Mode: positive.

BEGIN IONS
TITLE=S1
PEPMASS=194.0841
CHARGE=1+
71.0735 46
72.0813 516 C4H10N+
123.0110 288 C3H7O3S+
135.0442 57
141.0215 44
147.0802 172
176.9614 68
194.0843 999 C7H16NO3S+ precursor
END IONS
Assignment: Best ion formula, uncertain: C7H16NO3S+. Estimated probability 0.77. RT 9.5 min. Energy setting: 35.

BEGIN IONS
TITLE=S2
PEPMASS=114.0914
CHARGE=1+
70.0657 999 C4H8N+
74.0976 57
81.0707 147
88.0764 127 C4H10NO+
98.0973 140
END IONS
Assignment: Likely formula C6H11NO ([M+H]+, ion C6H12NO+). Estimated probability 0.82. RT 9.5 min. Energy setting: 35.
Candidates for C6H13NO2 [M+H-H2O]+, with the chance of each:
  4-(2-Hydroxyethyl)morpholine, OCCN1CCOCC1, p=10%
  other, p=90%

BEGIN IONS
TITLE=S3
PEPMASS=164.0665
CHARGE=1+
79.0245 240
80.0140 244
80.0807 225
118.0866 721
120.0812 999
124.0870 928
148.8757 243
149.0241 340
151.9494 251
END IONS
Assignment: No formula scored well. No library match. RT 9.6 min. Energy setting: 35.

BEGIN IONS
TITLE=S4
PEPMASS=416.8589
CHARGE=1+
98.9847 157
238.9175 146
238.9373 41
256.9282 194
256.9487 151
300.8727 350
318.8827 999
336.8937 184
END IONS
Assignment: Likely inorganic or metal-containing ion. Estimated probability 0.80. RT 9.4 min. Energy setting: 35.

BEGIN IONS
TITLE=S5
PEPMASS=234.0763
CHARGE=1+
112.0736 201 C4H11NNaO+
128.1163 58
144.9927 999 C3H6NaO3S+
155.0703 116
165.8144 51
173.0807 192
217.1071 155
234.0739 359
END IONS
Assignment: [M+Na]+ of C7H17NO4S; best candidate, uncertain: C[N+](C)(CCO)CCCS(=O)(=O)[O-]. Likely class: Organic sulfonic acids and derivatives. Estimated probability 0.59. RT 9.4 min. Energy setting: 35.
Candidates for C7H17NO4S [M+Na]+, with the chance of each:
  C[N+](C)(CCO)CCCS(=O)(=O)[O-], p=59%
  other, p=41%

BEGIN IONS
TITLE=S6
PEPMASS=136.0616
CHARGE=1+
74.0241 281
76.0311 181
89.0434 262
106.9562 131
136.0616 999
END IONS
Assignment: Best ion formula, uncertain: C5H6N5+. This scan alone may not settle the call. The spectrum may be mixed. RT 9.6 min. Energy setting: 35.

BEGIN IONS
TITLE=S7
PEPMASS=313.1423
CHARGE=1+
91.0546 999 C7H7+
149.0231 456 C8H5O3+
193.1335 85
END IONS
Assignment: [M+H]+ of C19H20O4; probably Benzyl butyl phthalate, CCCCOC(=O)c1ccccc1C(=O)OCc1ccccc1 or a near isomer. Likely class: Benzene and substituted derivatives. Estimated probability 0.86. RT 9.7 min. Energy setting: 35.
Candidates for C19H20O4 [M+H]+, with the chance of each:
  Benzyl butyl phthalate, CCCCOC(=O)c1ccccc1C(=O)OCc1ccccc1, p=86%
  other, p=14%

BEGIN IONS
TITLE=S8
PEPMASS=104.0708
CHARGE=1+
57.0341 202 C3H5O+
58.0658 91 C3H8N+
75.0445 55 C3H7O2+
86.0604 999 C4H8NO+
104.0708 858 C4H10NO2+ precursor
END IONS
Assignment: [M+H]+ of C4H9NO2; best candidate, uncertain: 3-aminoisobutanoic acid, CC(CN)C(=O)O. Estimated probability 0.62. RT 9.5 min. Energy setting: 35.
Candidates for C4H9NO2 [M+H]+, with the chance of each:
  3-aminoisobutanoic acid, CC(CN)C(=O)O, p=62%
  other, p=38%

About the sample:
Source: Mus musculus
Instrument: Thermo Q Exactive Orbitrap
Treatment: 13C-glucose infusion of dam for 3 hours
Material: fetal heart
Time: embryonic day 10
Genotype: Akita diabetic dam
Health: diabetic pregnancy (hyperglycemic)
Title: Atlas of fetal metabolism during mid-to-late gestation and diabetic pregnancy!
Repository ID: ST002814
